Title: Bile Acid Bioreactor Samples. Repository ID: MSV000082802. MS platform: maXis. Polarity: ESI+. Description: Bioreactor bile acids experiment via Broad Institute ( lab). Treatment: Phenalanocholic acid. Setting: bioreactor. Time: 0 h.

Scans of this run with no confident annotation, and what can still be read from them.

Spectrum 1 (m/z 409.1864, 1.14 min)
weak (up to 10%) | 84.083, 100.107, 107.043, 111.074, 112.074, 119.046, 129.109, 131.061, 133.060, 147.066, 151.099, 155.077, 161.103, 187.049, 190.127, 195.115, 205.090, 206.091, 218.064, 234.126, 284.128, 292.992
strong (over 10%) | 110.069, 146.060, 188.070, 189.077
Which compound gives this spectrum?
C22H25N4O4+; most likely C22H24N4O4 as [M+H]+. No structure assigned.
Peaks:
m/z 107.043 C2H7N2O3+
m/z 110.069 C5H8N3+
m/z 119.046 C3H7N2O3+
m/z 131.061 C8H7N2+
m/z 133.060 C4H9N2O3+
m/z 146.060 C9H8NO+
m/z 151.099 C7H11N4+
m/z 161.103 C5H13N4O2+
m/z 187.049 C10H7N2O2+
m/z 188.070 C11H10NO2+
m/z 189.077 C9H9N4O+
m/z 206.091 C10H12N3O2+
m/z 234.126 C17H16N+
m/z 284.128 C17H18NO3+

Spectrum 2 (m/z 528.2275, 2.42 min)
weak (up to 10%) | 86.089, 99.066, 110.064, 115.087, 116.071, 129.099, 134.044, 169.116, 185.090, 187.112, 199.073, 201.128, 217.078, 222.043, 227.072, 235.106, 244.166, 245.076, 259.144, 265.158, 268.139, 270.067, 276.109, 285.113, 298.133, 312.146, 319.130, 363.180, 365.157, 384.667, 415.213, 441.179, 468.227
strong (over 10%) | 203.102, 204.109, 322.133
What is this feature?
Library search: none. Formula: undetermined. By mass alone: 116.071 C5H10NO2+, 115.087 C5H11N2O+.

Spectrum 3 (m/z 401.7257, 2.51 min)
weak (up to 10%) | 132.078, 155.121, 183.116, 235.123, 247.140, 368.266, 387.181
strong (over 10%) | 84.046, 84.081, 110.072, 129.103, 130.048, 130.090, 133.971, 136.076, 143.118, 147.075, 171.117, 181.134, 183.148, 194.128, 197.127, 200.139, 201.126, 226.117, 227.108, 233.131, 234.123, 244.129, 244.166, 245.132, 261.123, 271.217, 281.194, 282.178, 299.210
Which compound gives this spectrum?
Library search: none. Formula: undetermined. By mass alone: 147.075 C5H11N2O3+, 84.081 C5H10N+, 84.046 C4H6NO+.

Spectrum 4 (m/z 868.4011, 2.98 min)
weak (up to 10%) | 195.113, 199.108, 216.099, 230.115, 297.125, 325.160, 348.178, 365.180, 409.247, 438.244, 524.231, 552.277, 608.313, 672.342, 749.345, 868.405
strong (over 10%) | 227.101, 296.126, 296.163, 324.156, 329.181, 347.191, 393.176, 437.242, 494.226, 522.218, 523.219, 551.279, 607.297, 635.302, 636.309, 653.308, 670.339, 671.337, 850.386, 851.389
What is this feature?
Tentative composition C37H58N9O15+.
Peaks:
m/z 195.113 C10H15N2O2+
m/z 199.108 C9H15N2O3+
m/z 749.345 C33H49N8O12+
m/z 850.386 C37H56N9O14+ (loss of H2O)
m/z 868.405 C37H58N9O15+ precursor

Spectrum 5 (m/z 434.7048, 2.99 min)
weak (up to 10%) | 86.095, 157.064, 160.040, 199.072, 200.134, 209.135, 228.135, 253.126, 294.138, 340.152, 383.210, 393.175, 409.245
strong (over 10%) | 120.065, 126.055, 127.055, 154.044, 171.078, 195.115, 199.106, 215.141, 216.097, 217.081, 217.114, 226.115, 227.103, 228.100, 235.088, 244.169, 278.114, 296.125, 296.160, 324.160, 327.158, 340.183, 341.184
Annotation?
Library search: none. Formula: undetermined. By mass alone: 120.065 C4H10NO3+, 86.095 C5H12N+.

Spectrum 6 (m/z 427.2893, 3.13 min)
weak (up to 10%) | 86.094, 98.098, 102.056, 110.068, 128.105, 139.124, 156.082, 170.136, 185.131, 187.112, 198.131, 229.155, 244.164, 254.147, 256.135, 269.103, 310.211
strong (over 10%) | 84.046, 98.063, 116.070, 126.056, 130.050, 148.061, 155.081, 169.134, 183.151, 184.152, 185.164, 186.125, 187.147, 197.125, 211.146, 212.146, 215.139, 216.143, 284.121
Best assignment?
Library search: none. Formula: undetermined. By mass alone: 139.124 C8H15N2+, 116.070 C5H10NO2+, 102.056 C4H8NO2+, 84.046 C4H6NO+.

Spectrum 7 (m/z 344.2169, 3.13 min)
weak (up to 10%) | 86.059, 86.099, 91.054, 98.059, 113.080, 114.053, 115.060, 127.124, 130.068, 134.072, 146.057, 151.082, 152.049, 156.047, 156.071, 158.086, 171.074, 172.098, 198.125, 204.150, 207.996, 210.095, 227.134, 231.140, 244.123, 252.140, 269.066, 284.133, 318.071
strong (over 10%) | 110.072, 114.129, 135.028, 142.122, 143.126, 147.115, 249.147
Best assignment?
Tentative composition C16H30N3O5+. This scan alone may not settle the call.
Peaks:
m/z 86.059 C4H8NO+
m/z 91.054 C7H7+
m/z 98.059 C5H8NO+
m/z 114.053 C5H8NO2+
m/z 114.129 C7H16N+
m/z 127.124 C7H15N2+
m/z 134.072 C7H8N3+
m/z 135.028 C4H7O5+
m/z 142.122 C8H16NO+
m/z 147.115 C11H15+
m/z 152.049 C11H6N+
m/z 172.098 C8H14NO3+
m/z 231.140 C15H19O2+

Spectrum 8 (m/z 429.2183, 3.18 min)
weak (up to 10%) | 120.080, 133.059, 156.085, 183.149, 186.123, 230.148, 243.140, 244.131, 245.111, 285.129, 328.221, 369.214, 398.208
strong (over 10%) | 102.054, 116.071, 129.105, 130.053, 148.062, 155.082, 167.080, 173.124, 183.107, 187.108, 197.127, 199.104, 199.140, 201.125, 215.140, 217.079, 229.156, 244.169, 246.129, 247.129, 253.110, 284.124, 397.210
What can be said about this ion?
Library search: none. Formula: undetermined. By mass alone: 116.071 C5H10NO2+, 102.054 C4H8NO2+.

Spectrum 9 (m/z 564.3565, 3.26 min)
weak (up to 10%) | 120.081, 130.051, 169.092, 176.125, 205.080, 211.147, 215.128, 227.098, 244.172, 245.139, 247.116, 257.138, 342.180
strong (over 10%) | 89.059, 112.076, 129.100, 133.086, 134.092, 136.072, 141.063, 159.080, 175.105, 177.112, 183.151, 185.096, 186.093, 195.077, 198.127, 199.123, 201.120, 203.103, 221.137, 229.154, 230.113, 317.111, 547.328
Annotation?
Tentatively dodecaethylene glycol, OCCOCCOCCOCCOCCOCCOCCOCCOCCOCCOCCOCCO (C24H50O13, [M+NH4]+).
Possible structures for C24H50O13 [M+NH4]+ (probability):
dodecaethylene glycol, OCCOCCOCCOCCOCCOCCOCCOCCOCCOCCOCCOCCO 60%
something else 40%
Peaks:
m/z 89.059 C4H9O2+
m/z 133.086 C6H13O3+
m/z 159.080 C11H11O+
m/z 177.112 C8H17O4+
m/z 185.096 C13H13O+
m/z 186.093 C12H12NO+
m/z 198.127 C14H16N+
m/z 211.147 C16H19+
m/z 215.128 C11H19O4+
m/z 221.137 C10H21O5+
m/z 244.172 C16H22NO+
m/z 245.139 C12H21O5+
m/z 247.116 C11H19O6+
m/z 257.138 C13H21O5+
m/z 547.328 C24H51O13+ (loss of NH3)

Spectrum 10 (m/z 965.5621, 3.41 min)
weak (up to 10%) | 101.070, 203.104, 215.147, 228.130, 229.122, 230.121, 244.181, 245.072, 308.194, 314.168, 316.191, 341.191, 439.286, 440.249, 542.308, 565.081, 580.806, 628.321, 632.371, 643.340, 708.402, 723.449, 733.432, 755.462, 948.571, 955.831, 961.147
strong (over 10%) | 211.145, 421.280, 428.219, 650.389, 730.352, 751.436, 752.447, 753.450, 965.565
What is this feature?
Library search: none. Formula: undetermined. By mass alone: 101.070 C4H9N2O+.

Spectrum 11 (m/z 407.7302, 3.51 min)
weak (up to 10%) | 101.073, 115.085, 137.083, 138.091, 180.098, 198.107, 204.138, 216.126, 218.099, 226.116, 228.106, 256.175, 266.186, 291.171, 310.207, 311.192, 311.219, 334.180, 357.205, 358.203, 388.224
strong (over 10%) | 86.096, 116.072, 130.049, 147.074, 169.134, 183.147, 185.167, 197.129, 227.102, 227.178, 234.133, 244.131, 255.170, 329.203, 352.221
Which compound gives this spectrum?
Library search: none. Formula: undetermined. By mass alone: 116.072 C5H10NO2+, 115.085 C5H11N2O+, 86.096 C5H12N+.

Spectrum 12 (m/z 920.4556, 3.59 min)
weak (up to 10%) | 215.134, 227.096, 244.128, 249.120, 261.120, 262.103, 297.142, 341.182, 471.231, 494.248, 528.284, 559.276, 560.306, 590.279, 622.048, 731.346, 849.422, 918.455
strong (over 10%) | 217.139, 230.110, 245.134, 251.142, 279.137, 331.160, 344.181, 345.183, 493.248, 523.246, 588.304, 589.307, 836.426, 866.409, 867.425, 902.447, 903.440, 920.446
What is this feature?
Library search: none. Formula: undetermined. Neutral losses: H2O to 902.447.

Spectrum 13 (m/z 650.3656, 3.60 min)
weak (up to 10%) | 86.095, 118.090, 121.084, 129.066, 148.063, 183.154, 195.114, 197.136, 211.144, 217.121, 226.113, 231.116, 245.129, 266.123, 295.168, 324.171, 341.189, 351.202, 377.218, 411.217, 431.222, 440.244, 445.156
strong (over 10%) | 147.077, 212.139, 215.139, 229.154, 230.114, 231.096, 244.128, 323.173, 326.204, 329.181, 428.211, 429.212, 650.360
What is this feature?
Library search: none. Formula: undetermined. By mass alone: 121.084 C5H13O3+, 86.095 C5H12N+.

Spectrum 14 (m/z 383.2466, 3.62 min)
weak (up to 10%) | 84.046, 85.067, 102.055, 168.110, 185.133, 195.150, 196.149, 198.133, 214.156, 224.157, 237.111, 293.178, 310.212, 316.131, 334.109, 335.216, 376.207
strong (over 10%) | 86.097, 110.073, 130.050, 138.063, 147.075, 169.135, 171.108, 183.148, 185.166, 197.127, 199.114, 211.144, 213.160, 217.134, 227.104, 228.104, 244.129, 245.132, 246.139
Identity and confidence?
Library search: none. Formula: undetermined. By mass alone: 169.135 C9H17N2O+, 147.075 C5H11N2O3+, 102.055 C4H8NO2+, 86.097 C5H12N+, 84.046 C4H6NO+.

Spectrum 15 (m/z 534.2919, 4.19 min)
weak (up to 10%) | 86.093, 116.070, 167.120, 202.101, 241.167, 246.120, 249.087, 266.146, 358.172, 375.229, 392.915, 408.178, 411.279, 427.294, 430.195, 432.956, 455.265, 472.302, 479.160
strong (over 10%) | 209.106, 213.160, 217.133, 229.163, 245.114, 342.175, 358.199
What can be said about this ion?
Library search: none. Formula: undetermined. By mass alone: 167.120 C9H15N2O+, 116.070 C5H10NO2+.

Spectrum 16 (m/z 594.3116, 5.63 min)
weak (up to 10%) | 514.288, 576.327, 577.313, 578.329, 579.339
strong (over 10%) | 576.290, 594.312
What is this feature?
[M+K]+ of C33H49NO6; a weak lead is Phe-CA, CC(CCC(=O)NC(Cc1ccccc1)C(=O)O)C1CCC2C3C(O)CC4CC(O)CCC4(C)C3CC(O)C12C or something close to it. Another ion of the same compound would help confirm this.
Peaks:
m/z 514.288 C28H45KNO5+ (loss of C5H4O)
m/z 594.312 C33H49KNO6+ precursor
